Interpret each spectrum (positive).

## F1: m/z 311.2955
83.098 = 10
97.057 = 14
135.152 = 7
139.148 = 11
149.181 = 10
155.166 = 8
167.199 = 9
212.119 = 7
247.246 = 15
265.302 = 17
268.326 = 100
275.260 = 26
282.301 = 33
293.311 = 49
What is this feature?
Tentative composition C20H39O2+. This scan alone may not settle the call. Much of the strong signal is not assigned to this ion. Observed at 12.7 min.

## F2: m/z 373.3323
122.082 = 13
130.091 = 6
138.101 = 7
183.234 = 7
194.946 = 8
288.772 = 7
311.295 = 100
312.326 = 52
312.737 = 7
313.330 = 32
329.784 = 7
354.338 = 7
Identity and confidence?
Likely formula C22H44O4 ([M+H]+, ion C22H45O4+). Confidence 0.83. Observed at 12.8 min.
Ranked candidates for C22H44O4 [M+H]+: 2-(2-hydroxyethoxy)ethyl octadecanoate, CCCCCCCCCCCCCCCCCC(=O)OCCOCCO: 17% | 2-(2-hydroxyethoxy)ethyl 16-methylheptadecanoate, CC(C)CCCCCCCCCCCCCCC(=O)OCCOCCO: 3% | something else: 80%

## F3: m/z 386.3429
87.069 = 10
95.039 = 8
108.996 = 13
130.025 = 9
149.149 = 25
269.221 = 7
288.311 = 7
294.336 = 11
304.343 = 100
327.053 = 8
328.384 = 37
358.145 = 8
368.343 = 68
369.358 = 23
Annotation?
Tentative composition C26H44NO+. This scan alone may not settle the call. Much of the strong signal is not assigned to this ion. Observed at 12.8 min.

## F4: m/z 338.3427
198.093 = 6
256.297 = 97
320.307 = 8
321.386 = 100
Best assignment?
Tentative composition C22H44NO+. This scan alone may not settle the call. Much of the strong signal is not assigned to this ion. Observed at 12.8 min.

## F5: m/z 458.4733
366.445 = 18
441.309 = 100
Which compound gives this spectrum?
Tentative composition C32H60N+. This scan alone may not settle the call. Much of the strong signal is not assigned to this ion. Observed at 12.9 min.

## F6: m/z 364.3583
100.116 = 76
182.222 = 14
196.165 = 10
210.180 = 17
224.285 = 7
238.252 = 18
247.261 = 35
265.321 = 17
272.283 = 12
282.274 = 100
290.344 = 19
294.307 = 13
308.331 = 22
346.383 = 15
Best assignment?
Tentative composition C24H46NO+. This scan alone may not settle the call. Much of the strong signal is not assigned to this ion. Observed at 12.9 min.

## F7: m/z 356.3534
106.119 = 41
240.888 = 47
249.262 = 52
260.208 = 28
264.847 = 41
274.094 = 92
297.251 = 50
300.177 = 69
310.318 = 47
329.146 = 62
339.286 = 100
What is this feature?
Tentative composition C22H46NO2+. Much of the strong signal is not assigned to this ion. Observed at 12.9 min.

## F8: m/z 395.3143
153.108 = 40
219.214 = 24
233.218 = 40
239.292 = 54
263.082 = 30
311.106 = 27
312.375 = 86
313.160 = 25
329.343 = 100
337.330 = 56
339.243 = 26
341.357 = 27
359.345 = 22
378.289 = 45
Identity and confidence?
The ion is C22H44NaO4+. This ion alone may not settle the call. Much of the strong signal is not assigned to this ion. Observed at 12.9 min.

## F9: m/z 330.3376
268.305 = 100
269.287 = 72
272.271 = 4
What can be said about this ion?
Tentative composition C20H44NO2+. Much of the strong signal is not assigned to this ion. Observed at 12.9 min.

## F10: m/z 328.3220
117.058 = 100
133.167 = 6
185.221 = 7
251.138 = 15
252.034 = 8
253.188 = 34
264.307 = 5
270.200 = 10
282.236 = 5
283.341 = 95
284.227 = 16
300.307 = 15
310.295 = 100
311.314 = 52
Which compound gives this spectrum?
Tentative composition C20H42NO2+. Much of the strong signal is not assigned to this ion. Observed at 13.0 min.

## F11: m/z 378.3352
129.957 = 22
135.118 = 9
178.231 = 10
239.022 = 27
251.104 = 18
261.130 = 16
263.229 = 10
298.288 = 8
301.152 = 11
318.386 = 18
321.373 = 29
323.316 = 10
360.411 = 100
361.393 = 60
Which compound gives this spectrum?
Tentative composition C22H45NNaO2+. This ion alone may not settle the call. Much of the strong signal is not assigned to this ion. Observed at 13.0 min.

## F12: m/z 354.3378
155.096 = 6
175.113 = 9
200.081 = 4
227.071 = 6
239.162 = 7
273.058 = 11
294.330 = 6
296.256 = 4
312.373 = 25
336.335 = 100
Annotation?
Tentative composition C22H44NO2+. Much of the strong signal is not assigned to this ion. Observed at 13.0 min.

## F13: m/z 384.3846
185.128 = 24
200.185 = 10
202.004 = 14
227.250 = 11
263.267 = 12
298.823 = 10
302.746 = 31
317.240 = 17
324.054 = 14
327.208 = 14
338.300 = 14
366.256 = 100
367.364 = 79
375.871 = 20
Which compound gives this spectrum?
Tentative composition C24H50NO2+. Much of the strong signal is not assigned to this ion. Observed at 13.1 min.

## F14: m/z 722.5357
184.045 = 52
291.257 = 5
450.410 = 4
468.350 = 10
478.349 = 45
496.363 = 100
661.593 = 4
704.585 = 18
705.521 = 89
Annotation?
Tentative composition C38H77NO9P+. This scan alone may not settle the call. Observed at 13.1 min.

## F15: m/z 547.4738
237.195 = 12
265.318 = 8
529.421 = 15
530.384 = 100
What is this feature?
The ion is C35H63O4+. This scan alone may not settle the call. Much of the strong signal is not assigned to this ion. Observed at 13.2 min.

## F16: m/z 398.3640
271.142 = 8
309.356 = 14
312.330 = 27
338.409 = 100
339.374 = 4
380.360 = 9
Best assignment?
Tentative composition C24H48NO3+. This scan alone may not settle the call. Much of the strong signal is not assigned to this ion. Observed at 13.2 min.

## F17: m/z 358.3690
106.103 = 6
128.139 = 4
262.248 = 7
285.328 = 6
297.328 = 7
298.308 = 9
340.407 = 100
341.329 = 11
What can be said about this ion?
Tentative composition C22H48NO2+. Much of the strong signal is not assigned to this ion. Observed at 13.2 min.

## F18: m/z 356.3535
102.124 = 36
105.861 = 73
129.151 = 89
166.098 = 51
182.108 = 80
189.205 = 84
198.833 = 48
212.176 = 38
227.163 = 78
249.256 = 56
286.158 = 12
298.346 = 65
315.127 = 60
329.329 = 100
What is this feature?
The ion is C22H46NO2+. Much of the strong signal is not assigned to this ion. Observed at 13.2 min.

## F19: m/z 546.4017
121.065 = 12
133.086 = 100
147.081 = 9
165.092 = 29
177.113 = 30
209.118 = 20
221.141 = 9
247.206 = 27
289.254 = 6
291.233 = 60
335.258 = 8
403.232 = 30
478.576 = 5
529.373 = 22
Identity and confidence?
Fragment formulas: 291.233 C19H31O2+, 165.092 C10H13O2+. [M+NH4]+ of C29H52O8; a weak lead is CCCCCCCCCc1ccc(OCCOCCOCCOCCOCCOCCOCCO)cc1 or something close to it. Confidence 0.51. Observed at 13.3 min.
Ranked candidates for C29H52O8 [M+NH4]+: CCCCCCCCCc1ccc(OCCOCCOCCOCCOCCOCCOCCO)cc1: 21% | CCCCCCC(C)(C)c1ccc(OCCOCCOCCOCCOCCOCCOCCO)cc1: 17% | something else: 62%

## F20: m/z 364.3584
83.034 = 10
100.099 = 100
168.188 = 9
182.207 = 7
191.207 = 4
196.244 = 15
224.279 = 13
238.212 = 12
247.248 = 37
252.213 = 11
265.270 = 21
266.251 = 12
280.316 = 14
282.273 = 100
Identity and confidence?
Tentative composition C24H46NO+. This scan alone may not settle the call. Much of the strong signal is not assigned to this ion. Observed at 13.4 min.

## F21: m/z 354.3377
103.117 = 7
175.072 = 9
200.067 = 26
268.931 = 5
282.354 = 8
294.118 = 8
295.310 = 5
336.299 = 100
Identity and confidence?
Tentative composition C22H44NO2+. This scan alone may not settle the call. Observed at 13.4 min.

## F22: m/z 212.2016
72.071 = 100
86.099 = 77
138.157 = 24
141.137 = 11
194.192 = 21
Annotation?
Tentative composition C13H26NO+. Much of the strong signal is not assigned to this ion. Observed at 13.4 min.

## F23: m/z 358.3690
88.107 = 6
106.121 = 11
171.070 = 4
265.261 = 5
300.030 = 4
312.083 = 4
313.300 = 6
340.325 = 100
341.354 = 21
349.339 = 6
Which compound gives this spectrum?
Tentative composition C22H48NO2+. Observed at 13.5 min.

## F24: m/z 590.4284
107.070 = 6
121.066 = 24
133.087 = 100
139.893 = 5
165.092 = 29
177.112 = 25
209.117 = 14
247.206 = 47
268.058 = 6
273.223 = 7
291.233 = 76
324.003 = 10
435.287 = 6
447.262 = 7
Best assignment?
[M+NH4]+ of C31H56O9; a weak lead is CCCCCCCCCc1ccc(OCCOCCOCCOCCOCCOCCOCCOCCO)cc1 or something close to it. Confidence 0.52. Observed at 13.7 min.
Ranked candidates for C31H56O9 [M+NH4]+: CCCCCCCCCc1ccc(OCCOCCOCCOCCOCCOCCOCCOCCO)cc1: 33% | CCC(C)CCC(CC)c1ccc(OCCOCCOCCOCCOCCOCCOCCOCCO)cc1: 4% | CCCCCCC(C)(C)c1ccc(OCCOCCOCCOCCOCCOCCOCCOCCO)cc1: 4% | CCCCC(CCCC)c1ccc(OCCOCCOCCOCCOCCOCCOCCOCCO)cc1: 3% | something else: 56%

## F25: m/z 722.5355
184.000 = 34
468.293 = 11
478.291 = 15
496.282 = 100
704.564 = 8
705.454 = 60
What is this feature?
Tentative composition C38H77NO9P+. This scan alone may not settle the call. Confidence 0.82. Observed at 13.7 min.

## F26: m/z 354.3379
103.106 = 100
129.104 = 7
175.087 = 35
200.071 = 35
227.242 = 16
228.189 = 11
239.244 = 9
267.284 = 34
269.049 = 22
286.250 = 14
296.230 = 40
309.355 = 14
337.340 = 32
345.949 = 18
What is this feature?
Tentative composition C22H44NO2+. This scan alone may not settle the call. Much of the strong signal is not assigned to this ion. Observed at 13.7 min.

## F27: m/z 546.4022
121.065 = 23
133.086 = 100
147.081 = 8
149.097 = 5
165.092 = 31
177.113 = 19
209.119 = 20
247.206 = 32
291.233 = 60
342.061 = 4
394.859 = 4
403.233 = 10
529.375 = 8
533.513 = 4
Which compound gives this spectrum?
[M+NH4]+ of C29H52O8; a weak lead is CCCCCCCCCc1ccc(OCCOCCOCCOCCOCCOCCOCCO)cc1 or something close to it. Confidence 0.51. Observed at 13.8 min.
Ranked candidates for C29H52O8 [M+NH4]+: CCCCCCCCCc1ccc(OCCOCCOCCOCCOCCOCCOCCO)cc1: 21% | CCCCCCC(C)(C)c1ccc(OCCOCCOCCOCCOCCOCCOCCO)cc1: 17% | something else: 62%

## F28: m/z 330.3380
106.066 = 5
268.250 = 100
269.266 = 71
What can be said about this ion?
Tentative composition C20H44NO2+. This scan alone may not settle the call. Much of the strong signal is not assigned to this ion. Observed at 13.8 min.

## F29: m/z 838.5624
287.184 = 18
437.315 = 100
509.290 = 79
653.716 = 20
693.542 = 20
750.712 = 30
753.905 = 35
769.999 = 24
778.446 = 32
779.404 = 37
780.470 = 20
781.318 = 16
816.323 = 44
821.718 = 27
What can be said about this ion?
Tentative composition C46H81NO10P+. Much of the strong signal is not assigned to this ion. Observed at 13.8 min.

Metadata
Sample origin: Homo sapiens
Mass spectrometer: LTQ Orbitrap Velos
Sample metadata: material: cells; time: 48 h; strain: HEK293T; treatment: viral protein S plasmid
Study: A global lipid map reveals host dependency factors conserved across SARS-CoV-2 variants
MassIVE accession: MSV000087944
